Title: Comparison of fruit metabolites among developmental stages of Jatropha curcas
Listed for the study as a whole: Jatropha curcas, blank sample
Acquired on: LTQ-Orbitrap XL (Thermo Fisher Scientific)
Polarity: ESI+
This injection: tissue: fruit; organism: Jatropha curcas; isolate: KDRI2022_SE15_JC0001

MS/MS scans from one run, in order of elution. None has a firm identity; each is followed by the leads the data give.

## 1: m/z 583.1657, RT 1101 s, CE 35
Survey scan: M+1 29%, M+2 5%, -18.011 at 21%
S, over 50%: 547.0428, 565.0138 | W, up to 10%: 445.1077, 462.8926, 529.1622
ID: Ion formula probably C26H31O15+. This ion alone may not settle the call. Much of the strong signal is not assigned to this ion.

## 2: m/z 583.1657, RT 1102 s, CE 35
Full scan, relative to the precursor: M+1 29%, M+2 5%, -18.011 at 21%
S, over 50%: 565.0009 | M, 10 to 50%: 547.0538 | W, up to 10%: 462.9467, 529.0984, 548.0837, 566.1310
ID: Ion formula probably C26H31O15+. This ion alone may not settle the call. Much of the strong signal is not assigned to this ion.

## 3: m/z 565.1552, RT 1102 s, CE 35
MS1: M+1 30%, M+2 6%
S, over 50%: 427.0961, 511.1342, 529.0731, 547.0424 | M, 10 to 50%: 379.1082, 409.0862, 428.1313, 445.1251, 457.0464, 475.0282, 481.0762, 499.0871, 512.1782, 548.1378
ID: Ion formula probably C26H29O14+. This scan alone may not settle the call. Much of the strong signal is not assigned to this ion.

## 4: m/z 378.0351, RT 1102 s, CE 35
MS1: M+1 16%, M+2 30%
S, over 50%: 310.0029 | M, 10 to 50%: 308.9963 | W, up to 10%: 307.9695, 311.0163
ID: Reads as inorganic or metal-containing ion. This scan alone may not settle the call.

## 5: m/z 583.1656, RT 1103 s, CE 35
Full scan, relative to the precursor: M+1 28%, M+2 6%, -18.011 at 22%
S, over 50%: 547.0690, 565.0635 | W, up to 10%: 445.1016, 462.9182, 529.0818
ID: Ion formula probably C26H31O15+. This ion alone may not settle the call. Much of the strong signal is not assigned to this ion.

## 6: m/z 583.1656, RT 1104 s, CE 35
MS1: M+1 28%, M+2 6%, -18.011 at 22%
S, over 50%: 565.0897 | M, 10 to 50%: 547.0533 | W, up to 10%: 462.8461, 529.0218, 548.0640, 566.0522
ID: Ion formula probably C26H31O15+. This ion alone may not settle the call. Much of the strong signal is not assigned to this ion.

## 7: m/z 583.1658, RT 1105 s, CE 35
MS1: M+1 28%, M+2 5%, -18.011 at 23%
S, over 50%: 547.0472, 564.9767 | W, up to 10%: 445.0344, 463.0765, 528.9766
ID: Ion formula probably C26H31O15+. This ion alone may not settle the call. Much of the strong signal is not assigned to this ion.

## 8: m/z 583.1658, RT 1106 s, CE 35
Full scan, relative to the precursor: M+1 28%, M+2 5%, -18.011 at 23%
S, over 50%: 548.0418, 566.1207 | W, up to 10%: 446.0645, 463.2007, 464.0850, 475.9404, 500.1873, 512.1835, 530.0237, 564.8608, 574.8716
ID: Ion formula probably C26H31O15+. This ion alone may not settle the call. Much of the strong signal is not assigned to this ion.

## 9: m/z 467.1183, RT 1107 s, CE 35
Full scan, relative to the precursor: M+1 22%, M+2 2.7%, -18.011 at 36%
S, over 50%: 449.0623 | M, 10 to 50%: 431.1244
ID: Ion formula probably C21H23O12+. This ion alone may not settle the call. Much of the strong signal is not assigned to this ion.

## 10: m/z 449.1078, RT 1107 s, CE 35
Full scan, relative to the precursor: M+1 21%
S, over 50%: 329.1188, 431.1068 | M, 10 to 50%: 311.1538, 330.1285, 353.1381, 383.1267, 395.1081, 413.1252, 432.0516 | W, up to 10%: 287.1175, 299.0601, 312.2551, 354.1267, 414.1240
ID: Ion formula probably C21H21O11+. This scan alone may not settle the call. Much of the strong signal is not assigned to this ion.

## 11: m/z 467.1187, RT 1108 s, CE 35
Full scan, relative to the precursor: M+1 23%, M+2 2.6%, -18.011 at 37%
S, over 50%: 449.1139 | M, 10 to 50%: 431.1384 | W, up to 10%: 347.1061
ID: Ion formula probably C21H23O12+. This ion alone may not settle the call.

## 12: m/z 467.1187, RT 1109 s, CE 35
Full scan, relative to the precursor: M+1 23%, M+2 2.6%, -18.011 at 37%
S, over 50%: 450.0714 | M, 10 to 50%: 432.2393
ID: Ion formula probably C21H23O12+. This ion alone may not settle the call. Much of the strong signal is not assigned to this ion.

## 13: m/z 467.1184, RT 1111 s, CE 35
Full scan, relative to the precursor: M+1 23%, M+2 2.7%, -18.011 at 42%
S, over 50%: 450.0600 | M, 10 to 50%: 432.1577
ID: Ion formula probably C21H23O12+. This ion alone may not settle the call. Much of the strong signal is not assigned to this ion.

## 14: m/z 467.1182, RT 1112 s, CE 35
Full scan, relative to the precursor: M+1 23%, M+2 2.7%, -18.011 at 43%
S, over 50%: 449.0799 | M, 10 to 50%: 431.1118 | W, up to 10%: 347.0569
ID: Ion formula probably C21H23O12+. This ion alone may not settle the call. Much of the strong signal is not assigned to this ion.

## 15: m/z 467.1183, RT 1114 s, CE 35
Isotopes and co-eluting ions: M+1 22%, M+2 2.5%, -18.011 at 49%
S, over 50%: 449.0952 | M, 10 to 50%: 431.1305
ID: Ion formula probably C21H23O12+. This ion alone may not settle the call. Much of the strong signal is not assigned to this ion.

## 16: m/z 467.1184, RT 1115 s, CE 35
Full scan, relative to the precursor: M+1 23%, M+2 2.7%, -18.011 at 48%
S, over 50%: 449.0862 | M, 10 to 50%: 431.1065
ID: Ion formula probably C21H23O12+. This ion alone may not settle the call. Much of the strong signal is not assigned to this ion.

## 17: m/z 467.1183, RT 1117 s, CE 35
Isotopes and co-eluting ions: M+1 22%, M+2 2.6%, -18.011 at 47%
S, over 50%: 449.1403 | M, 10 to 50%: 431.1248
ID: Ion formula probably C21H23O12+. This ion alone may not settle the call. Much of the strong signal is not assigned to this ion.

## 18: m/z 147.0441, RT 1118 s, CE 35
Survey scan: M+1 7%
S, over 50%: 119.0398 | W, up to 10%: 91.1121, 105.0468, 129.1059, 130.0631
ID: Ion formula probably C9H7O2+. This scan alone may not settle the call. Much of the strong signal is not assigned to this ion.

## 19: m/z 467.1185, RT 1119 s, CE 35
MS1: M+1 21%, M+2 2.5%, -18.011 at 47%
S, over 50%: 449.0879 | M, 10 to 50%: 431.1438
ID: Ion formula probably C21H23O12+. This ion alone may not settle the call. Much of the strong signal is not assigned to this ion.

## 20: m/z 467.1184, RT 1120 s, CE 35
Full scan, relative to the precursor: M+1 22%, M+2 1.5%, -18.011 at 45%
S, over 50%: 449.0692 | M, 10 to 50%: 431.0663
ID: Ion formula probably C21H23O12+. This ion alone may not settle the call. Much of the strong signal is not assigned to this ion.

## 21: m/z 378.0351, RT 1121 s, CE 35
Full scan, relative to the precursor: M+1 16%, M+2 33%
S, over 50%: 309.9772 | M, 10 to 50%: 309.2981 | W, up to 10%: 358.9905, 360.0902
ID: Reads as inorganic or metal-containing ion. This scan alone may not settle the call.

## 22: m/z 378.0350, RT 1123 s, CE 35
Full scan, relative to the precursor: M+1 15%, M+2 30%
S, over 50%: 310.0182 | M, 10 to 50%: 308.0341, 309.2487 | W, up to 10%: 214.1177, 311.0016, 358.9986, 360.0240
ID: Reads as inorganic or metal-containing ion. This scan alone may not settle the call.

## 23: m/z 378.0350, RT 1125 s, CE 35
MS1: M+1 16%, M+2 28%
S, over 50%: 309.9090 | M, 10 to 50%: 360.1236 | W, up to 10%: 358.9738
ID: Reads as inorganic or metal-containing ion. This scan alone may not settle the call.

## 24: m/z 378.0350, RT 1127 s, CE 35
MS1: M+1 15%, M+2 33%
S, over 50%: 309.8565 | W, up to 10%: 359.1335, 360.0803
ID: Reads as inorganic or metal-containing ion. This scan alone may not settle the call.

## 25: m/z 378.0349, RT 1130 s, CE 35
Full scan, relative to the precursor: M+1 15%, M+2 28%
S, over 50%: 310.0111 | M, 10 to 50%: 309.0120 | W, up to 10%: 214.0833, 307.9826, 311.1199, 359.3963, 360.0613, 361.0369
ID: Reads as inorganic or metal-containing ion. This scan alone may not settle the call.

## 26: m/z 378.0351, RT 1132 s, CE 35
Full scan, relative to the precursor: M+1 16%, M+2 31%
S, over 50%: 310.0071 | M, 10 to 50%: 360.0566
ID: Reads as inorganic or metal-containing ion. This scan alone may not settle the call.

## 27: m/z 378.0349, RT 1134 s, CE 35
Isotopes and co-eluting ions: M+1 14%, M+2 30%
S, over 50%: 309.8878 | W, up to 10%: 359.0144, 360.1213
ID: Reads as inorganic or metal-containing ion. This scan alone may not settle the call.

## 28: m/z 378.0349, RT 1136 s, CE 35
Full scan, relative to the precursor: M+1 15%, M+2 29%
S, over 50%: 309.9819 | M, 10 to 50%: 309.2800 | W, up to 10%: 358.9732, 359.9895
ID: Reads as inorganic or metal-containing ion. This scan alone may not settle the call.

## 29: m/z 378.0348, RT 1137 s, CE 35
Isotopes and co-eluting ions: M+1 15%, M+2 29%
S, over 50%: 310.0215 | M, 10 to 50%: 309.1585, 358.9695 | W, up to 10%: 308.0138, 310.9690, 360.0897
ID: Reads as inorganic or metal-containing ion. This scan alone may not settle the call.
